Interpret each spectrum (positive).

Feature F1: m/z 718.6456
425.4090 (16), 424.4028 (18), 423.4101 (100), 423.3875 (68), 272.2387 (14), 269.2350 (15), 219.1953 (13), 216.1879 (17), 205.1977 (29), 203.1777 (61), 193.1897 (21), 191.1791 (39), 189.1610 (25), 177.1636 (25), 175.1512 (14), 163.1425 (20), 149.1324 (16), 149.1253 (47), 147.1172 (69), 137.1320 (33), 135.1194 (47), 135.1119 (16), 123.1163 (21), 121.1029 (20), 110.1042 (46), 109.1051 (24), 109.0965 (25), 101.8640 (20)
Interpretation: Tentative composition C49H84NO2+. A better scan would help confirm this. Confidence 0.86. Eluted at 541 s. CE 20.
Peak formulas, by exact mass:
  272.2387 C19H30N+
  203.1777 C15H23+
  191.1791 C14H23+
  177.1636 C13H21+
  149.1324 C11H17+
  147.1172 C11H15+
  137.1320 C10H17+
  123.1163 C9H15+
  121.1029 C9H13+

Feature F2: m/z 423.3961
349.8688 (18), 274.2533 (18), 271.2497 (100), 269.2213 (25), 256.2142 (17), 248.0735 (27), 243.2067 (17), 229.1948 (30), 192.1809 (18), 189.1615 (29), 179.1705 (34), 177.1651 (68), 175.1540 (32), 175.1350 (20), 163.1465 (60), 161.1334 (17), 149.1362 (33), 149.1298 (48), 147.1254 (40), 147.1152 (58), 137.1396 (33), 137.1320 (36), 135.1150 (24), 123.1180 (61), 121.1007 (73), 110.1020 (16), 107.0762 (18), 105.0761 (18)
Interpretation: Tentative composition C31H51+. Possibly formed in the source. Much of the strong signal is not assigned to this ion. Eluted at 540 s. CE 20.

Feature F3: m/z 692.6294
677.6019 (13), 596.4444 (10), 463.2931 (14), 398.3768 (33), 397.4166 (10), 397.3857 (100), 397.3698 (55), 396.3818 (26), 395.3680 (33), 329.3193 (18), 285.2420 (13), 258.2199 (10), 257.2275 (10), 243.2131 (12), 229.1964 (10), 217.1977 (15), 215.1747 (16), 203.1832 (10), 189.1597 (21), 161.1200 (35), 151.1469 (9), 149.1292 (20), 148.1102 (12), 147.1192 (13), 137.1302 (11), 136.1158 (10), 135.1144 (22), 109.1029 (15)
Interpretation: Tentative composition C47H82NO2+. Likely class: Steroids and steroid derivatives. Confidence 0.75. Eluted at 541 s. CE 20.
Peak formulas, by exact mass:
  398.3768 C28H48N+
  397.3857 C29H49+
  396.3818 C25H50NO2+
  395.3680 C29H47+
  329.3193 C24H41+
  258.2199 C18H28N+
  257.2275 C19H29+
  243.2131 C18H27+
  229.1964 C17H25+
  151.1469 C11H19+
  109.1029 C8H13+

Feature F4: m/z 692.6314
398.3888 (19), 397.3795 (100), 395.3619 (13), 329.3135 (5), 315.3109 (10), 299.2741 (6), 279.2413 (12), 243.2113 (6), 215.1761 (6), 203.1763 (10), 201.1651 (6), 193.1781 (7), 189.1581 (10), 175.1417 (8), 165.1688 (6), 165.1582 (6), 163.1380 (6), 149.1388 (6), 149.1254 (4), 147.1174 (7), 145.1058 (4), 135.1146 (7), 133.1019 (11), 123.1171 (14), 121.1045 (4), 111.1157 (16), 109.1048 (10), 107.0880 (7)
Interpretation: Likely SE 29:1/18:3, CCC=CCC=CCC=CCCCCCCCC(=O)OC1CCC2(C)C(=CCC3C2CCC2(C)C(C(C)CCC(CC)C(C)C)CCC32)C1 or a close isomer (C47H78O2, [M+NH4]+). Likely class: Steroids and steroid derivatives. Confidence 0.75. Eluted at 540 s. CE 20.
Possible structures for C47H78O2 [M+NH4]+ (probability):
  CCCCCC=CCC=CCC=CCCCCC(=O)OC1CCC2(C)C(=CCC3C2CCC2(C)C(C(C)CCC(CC)C(C)C)CCC32)C1: 0.30
  SE 29:1/18:3, CCC=CCC=CCC=CCCCCCCCC(=O)OC1CCC2(C)C(=CCC3C2CCC2(C)C(C(C)CCC(CC)C(C)C)CCC32)C1: 0.23
  CCC=CCC=CCC=CCCCCCCCCC(=O)OC1CCC2(C)C(=CCC3C2CCC2(C)C(C(C)CCC(C)C(C)C)CCC32)C1: 0.09
  not listed: 0.38
Peak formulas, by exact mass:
  397.3795 C29H49+
  299.2741 C22H35+
  243.2113 C18H27+
  201.1651 C15H21+
  147.1174 C11H15+
  133.1019 C10H13+
  123.1171 C9H15+
  111.1157 C8H15+

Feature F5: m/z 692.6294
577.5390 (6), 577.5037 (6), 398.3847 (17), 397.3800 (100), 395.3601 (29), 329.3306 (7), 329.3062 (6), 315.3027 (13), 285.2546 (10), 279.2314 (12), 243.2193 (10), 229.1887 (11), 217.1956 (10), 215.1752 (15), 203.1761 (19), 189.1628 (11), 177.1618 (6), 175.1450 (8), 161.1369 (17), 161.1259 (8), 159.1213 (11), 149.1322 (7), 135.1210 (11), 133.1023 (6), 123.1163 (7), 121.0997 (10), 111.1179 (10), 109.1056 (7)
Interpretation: Likely SE 29:1/18:3, CCC=CCC=CCC=CCCCCCCCC(=O)OC1CCC2(C)C(=CCC3C2CCC2(C)C(C(C)CCC(CC)C(C)C)CCC32)C1 or a close isomer (C47H78O2, [M+NH4]+). Likely class: Steroids and steroid derivatives. Confidence 0.75. Eluted at 541 s. CE 20.
Possible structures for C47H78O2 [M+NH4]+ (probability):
  SE 29:1/18:3, CCC=CCC=CCC=CCCCCCCCC(=O)OC1CCC2(C)C(=CCC3C2CCC2(C)C(C(C)CCC(CC)C(C)C)CCC32)C1: 0.17
  CCCCCC=CCC=CCC=CCCCCC(=O)OC1CCC2(C)C(=CCC3C2CCC2(C)C(C(C)CCC(CC)C(C)C)CCC32)C1: 0.14
  CCC=CCC=CCC=CCCCCCCCCC(=O)OC1CCC2(C)C(=CCC3C2CCC2(C)C(C(C)CCC(C)C(C)C)CCC32)C1: 0.11
  not listed: 0.58
Peak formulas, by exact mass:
  577.5390 C41H69O+
  577.5037 C40H65O2+
  397.3800 C29H49+
  315.3027 C23H39+
  285.2546 C21H33+
  279.2314 C18H31O2+
  217.1956 C16H25+
  189.1628 C14H21+
  149.1322 C11H17+
  133.1023 C10H13+
  123.1163 C9H15+
  121.0997 C9H13+
  111.1179 C8H15+

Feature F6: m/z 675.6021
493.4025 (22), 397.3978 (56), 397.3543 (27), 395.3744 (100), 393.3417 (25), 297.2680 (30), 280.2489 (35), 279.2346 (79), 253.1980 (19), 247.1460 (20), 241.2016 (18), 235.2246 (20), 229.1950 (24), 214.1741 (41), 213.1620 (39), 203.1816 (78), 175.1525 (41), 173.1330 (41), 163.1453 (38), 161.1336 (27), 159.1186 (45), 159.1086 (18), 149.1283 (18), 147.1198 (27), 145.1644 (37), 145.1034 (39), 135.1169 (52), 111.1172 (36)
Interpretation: Tentative composition C47H79O2+. Another ion of the same compound would help confirm this. Much of the strong signal is not assigned to this ion. Eluted at 540 s. CE 20.

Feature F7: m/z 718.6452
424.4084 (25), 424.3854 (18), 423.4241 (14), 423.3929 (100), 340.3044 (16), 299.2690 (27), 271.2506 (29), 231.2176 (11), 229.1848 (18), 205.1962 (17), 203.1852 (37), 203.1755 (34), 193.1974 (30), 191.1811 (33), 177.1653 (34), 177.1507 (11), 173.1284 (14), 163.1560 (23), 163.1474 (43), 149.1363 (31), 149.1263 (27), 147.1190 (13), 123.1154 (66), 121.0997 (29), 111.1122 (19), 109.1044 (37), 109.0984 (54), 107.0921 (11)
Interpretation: Tentative composition C49H84NO2+. Much of the strong signal is not assigned to this ion. Eluted at 539 s. CE 20.

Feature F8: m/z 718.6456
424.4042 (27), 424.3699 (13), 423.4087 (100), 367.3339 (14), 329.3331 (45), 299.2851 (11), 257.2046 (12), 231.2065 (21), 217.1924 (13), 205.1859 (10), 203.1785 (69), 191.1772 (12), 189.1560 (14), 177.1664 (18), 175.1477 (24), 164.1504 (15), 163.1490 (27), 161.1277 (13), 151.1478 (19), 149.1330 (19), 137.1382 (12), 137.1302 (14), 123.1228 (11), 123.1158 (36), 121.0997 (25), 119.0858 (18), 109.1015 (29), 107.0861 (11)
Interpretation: The ion is C49H84NO2+. A better scan would help confirm this. Confidence 0.92. Eluted at 540 s. CE 20.
Peak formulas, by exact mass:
  367.3339 C27H43+
  203.1785 C15H23+
  175.1477 C13H19+
  163.1490 C12H19+
  151.1478 C11H19+
  149.1330 C11H17+
  123.1158 C9H15+
  121.0997 C9H13+
  119.0858 C9H11+
  109.1015 C8H13+
  107.0861 C8H11+

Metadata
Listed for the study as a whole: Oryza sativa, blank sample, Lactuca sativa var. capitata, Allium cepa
MS platform: Waters Xevo G2 Q-Tof
Sample: tissue: pericarp; organism: Cucumis sativus
Project: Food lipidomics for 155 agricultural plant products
